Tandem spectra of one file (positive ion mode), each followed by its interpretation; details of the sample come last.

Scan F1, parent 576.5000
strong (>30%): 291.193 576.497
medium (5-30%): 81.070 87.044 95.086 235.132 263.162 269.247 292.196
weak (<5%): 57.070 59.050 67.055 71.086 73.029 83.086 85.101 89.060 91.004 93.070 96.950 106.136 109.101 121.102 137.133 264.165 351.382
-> A weak lead: Cer 34:1;O3, C34H67NO4, [M+Na]+. Another ion of the same compound would help confirm this. Confidence 0.64. Retention 7.3 min.
Fragment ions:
57.070 = C4H9+
59.050 = C3H7O+
67.055 = C5H7+
71.086 = C5H11+
73.029 = C3H5O2+
81.070 = C6H9+
83.086 = C6H11+
85.101 = C6H13+
87.044 = C4H7O2+
93.070 = C7H9+
95.086 = C7H11+
109.101 = C8H13+
137.133 = C10H17+
263.162 = C14H24NaO3+
269.247 = C17H33O2+
291.193 = C16H28NaO3+
576.497 = C34H67NNaO4+ (precursor)

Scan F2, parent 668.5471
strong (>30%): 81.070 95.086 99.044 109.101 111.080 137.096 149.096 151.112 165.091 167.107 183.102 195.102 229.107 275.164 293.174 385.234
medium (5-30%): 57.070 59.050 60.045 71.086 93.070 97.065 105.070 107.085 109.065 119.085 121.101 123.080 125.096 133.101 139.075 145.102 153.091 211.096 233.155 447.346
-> Ranked ion formulas (unconfirmed): C39H74NO7+ 0.62. If C39H74NO7+: peaks explained: 293.174 C17H25O4+, 275.164 C17H23O3+, 233.155 C15H21O2+, 229.107 C11H17O5+, 211.096 C11H15O4+, 195.102 C11H15O3+, 183.102 C10H15O3+, 167.107 C10H15O2+, 165.091 C10H13O2+, 153.091 C9H13O2+, 151.112 C10H15O+, 149.096 C10H13O+, 145.102 C11H13+, 139.075 C8H11O2+, 137.096 C9H13O+, 119.085 C9H11+, 111.080 C7H11O+, 109.101 C8H13+, 109.065 C7H9O+, 107.085 C8H11+, 105.070 C8H9+, 99.044 C5H7O2+, 97.065 C6H9O+, 95.086 C7H11+, 93.070 C7H9+, 81.070 C6H9+, 71.086 C5H11+, 60.045 C2H6NO+, 59.050 C3H7O+, 57.070 C4H9+. Retention 7.3 min.

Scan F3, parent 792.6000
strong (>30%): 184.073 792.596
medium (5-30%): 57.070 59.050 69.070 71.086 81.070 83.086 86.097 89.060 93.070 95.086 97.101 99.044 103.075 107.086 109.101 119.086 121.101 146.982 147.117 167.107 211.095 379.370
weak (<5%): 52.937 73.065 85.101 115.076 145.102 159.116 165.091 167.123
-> By mass alone: 147.117 C11H15+, 119.086 C9H11+, 109.101 C8H13+, 107.086 C8H11+, 97.101 C7H13+, 95.086 C7H11+, 93.070 C7H9+, 89.060 C4H9O2+, 86.097 C5H12N+, 83.086 C6H11+, 81.070 C6H9+, 71.086 C5H11+, 69.070 C5H9+, 59.050 C3H7O+, 57.070 C4H9+. Retention 7.3 min.

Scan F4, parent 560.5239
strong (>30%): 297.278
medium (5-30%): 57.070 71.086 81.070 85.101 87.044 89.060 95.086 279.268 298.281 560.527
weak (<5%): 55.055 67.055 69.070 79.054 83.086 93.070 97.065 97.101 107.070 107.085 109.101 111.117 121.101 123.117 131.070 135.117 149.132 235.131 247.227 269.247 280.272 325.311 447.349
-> Ranked ion formulas (unconfirmed): C33H70NO5+ 0.45. By mass alone: 95.086 C7H11+, 89.060 C4H9O2+, 87.044 C4H7O2+, 85.101 C6H13+, 81.070 C6H9+, 71.086 C5H11+, 57.070 C4H9+. Retention 7.4 min.

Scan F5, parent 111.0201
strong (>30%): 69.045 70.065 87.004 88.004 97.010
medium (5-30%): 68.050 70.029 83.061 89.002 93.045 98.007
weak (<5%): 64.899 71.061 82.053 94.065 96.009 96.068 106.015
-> No confident match or formula. Retention 7.4 min.

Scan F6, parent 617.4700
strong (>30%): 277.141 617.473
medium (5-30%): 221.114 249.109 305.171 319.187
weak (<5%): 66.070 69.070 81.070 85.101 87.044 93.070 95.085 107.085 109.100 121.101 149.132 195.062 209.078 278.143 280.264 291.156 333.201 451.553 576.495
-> By mass alone: 109.100 C8H13+, 95.085 C7H11+, 81.070 C6H9+. Retention 7.4 min.

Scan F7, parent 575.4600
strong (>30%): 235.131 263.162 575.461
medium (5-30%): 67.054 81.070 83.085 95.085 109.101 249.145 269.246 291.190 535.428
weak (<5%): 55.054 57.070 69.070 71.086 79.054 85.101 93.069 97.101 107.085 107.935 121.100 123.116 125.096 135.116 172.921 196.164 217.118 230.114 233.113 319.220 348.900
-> By mass alone: 109.101 C8H13+, 95.085 C7H11+, 83.085 C6H11+, 81.070 C6H9+, 67.054 C5H7+. Retention 7.4 min.

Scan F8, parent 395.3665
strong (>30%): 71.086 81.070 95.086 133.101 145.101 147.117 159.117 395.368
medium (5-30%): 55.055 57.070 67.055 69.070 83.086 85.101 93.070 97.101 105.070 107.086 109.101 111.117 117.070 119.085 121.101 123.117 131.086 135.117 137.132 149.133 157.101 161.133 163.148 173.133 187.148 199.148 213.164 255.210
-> Ion C29H47+, likely [M+H-2H2O]+ of C29H50O2; structure open. Confidence 0.86. Retention 7.4 min.
Fragment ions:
55.055 = C4H7+
57.070 = C4H9+
67.055 = C5H7+
69.070 = C5H9+
71.086 = C5H11+
81.070 = C6H9+
83.086 = C6H11+
85.101 = C6H13+
93.070 = C7H9+
95.086 = C7H11+
97.101 = C7H13+
105.070 = C8H9+
107.086 = C8H11+
109.101 = C8H13+
111.117 = C8H15+
117.070 = C9H9+
119.085 = C9H11+
123.117 = C9H15+
131.086 = C10H11+
135.117 = C10H15+
137.132 = C10H17+
145.101 = C11H13+
147.117 = C11H15+
149.133 = C11H17+
157.101 = C12H13+
159.117 = C12H15+
161.133 = C12H17+
163.148 = C12H19+
173.133 = C13H17+
187.148 = C14H19+
199.148 = C15H19+ (C14H28 lost)
213.164 = C16H21+ (C13H26 lost)
255.210 = C19H27+ (C10H20 lost)
395.368 = C29H47+ (precursor)

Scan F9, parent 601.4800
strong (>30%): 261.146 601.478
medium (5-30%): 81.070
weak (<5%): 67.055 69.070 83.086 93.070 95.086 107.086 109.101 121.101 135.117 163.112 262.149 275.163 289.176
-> Ranked ion formulas (unconfirmed): C36H66NaO5+ 0.12. By mass alone: 81.070 C6H9+. Retention 7.4 min.

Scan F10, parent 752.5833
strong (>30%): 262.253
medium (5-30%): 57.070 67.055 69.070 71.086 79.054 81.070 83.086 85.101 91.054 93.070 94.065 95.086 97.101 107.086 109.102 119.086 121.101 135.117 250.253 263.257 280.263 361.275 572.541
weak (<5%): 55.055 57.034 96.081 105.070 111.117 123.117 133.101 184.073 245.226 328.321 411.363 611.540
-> Ion formula probably C47H78NO6+. Confidence 0.90. Retention 7.4 min.
Fragment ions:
57.070 = C4H9+
67.055 = C5H7+
69.070 = C5H9+
71.086 = C5H11+
79.054 = C6H7+
81.070 = C6H9+
83.086 = C6H11+
85.101 = C6H13+
91.054 = C7H7+
93.070 = C7H9+
94.065 = C6H8N+
95.086 = C7H11+
97.101 = C7H13+
105.070 = C8H9+
107.086 = C8H11+
109.102 = C8H13+
111.117 = C8H15+
119.086 = C9H11+
135.117 = C10H15+
245.226 = C18H29+
250.253 = C17H32N+
262.253 = C18H32N+
280.263 = C18H34NO+
361.275 = C23H37O3+
572.541 = C38H70NO2+ (C9H8O4 lost)

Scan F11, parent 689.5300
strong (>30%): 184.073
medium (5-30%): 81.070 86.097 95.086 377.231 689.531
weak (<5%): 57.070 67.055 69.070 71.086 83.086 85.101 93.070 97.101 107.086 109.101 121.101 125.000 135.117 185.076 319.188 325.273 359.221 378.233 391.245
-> By mass alone: 95.086 C7H11+, 86.097 C5H12N+, 81.070 C6H9+. Retention 7.4 min.

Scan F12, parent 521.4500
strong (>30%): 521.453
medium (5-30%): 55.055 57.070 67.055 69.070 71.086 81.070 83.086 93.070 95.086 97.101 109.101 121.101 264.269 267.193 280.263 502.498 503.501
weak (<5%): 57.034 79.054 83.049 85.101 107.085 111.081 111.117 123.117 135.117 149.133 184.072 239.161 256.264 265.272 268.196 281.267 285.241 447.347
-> By mass alone: 149.133 C11H17+, 135.117 C10H15+, 123.117 C9H15+, 111.117 C8H15+, 109.101 C8H13+, 107.085 C8H11+, 97.101 C7H13+, 95.086 C7H11+, 93.070 C7H9+, 85.101 C6H13+, 83.086 C6H11+, 81.070 C6H9+, 79.054 C6H7+, 71.086 C5H11+, 69.070 C5H9+, 67.055 C5H7+, 57.070 C4H9+, 57.034 C3H5O+, 55.055 C4H7+. Retention 7.5 min.

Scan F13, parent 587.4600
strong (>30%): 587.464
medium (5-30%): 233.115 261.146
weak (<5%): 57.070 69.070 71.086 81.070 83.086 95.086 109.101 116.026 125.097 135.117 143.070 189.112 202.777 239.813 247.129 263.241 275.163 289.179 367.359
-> By mass alone: 109.101 C8H13+, 95.086 C7H11+, 83.086 C6H11+, 81.070 C6H9+, 71.086 C5H11+, 69.070 C5H9+. Retention 7.5 min.

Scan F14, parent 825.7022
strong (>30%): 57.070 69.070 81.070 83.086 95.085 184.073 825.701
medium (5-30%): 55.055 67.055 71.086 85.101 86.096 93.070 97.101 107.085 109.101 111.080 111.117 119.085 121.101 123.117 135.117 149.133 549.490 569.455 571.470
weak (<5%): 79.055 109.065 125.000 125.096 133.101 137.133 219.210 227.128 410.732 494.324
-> By mass alone: 149.133 C11H17+, 135.117 C10H15+, 123.117 C9H15+, 119.085 C9H11+, 111.117 C8H15+, 109.101 C8H13+, 107.085 C8H11+, 97.101 C7H13+, 95.085 C7H11+, 93.070 C7H9+, 86.096 C5H12N+, 85.101 C6H13+, 83.086 C6H11+, 81.070 C6H9+, 71.086 C5H11+, 69.070 C5H9+, 67.055 C5H7+, 57.070 C4H9+, 55.055 C4H7+. Retention 7.5 min.

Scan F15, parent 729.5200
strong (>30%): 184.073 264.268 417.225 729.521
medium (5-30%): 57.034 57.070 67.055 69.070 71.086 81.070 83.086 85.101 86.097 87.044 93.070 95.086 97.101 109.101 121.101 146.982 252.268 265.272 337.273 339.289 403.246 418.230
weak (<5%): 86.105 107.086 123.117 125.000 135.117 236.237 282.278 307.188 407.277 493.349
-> By mass alone: 109.101 C8H13+, 97.101 C7H13+, 95.086 C7H11+, 93.070 C7H9+, 87.044 C4H7O2+, 86.097 C5H12N+, 85.101 C6H13+, 83.086 C6H11+, 81.070 C6H9+, 71.086 C5H11+, 69.070 C5H9+, 67.055 C5H7+, 57.070 C4H9+, 57.034 C3H5O+. Retention 7.5 min.

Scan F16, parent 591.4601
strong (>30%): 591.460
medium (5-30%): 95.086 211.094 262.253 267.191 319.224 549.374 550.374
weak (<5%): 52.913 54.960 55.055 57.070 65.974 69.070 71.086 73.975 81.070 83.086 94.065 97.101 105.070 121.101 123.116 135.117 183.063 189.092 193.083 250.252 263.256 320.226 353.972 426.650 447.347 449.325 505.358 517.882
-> By mass alone: 135.117 C10H15+, 123.116 C9H15+, 105.070 C8H9+, 97.101 C7H13+, 95.086 C7H11+, 94.065 C6H8N+, 83.086 C6H11+, 81.070 C6H9+, 71.086 C5H11+, 69.070 C5H9+, 57.070 C4H9+, 55.055 C4H7+. Retention 7.5 min.

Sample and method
Source: Homo sapiens
Acquired on: Q Exactive
Run details: method: C18 positive ESI, Q Exactive; extract: ethanol-water (9:1); material: vagina; clinical group: healthy
Study: Amerindians UrbanizationGradient
Repository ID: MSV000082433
